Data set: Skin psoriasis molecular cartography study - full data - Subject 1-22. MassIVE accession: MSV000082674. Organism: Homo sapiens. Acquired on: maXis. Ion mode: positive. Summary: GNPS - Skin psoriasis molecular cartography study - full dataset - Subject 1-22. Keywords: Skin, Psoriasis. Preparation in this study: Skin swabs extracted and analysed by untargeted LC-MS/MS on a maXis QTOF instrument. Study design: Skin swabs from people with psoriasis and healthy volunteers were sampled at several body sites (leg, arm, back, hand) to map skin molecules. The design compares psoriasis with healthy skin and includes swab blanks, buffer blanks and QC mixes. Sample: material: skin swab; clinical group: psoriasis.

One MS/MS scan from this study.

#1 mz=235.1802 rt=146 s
86.097/34 = C5H12N+,
87.099/4,
121.041/2,
158.083/2,
192.109/1,
217.125/3,
218.115/2,
235.181/100 = C14H23N2O+ precursor
ID: Likely formula C14H22N2O ([M+H]+, ion C14H23N2O+). A better scan would help confirm this. Confidence 0.92.
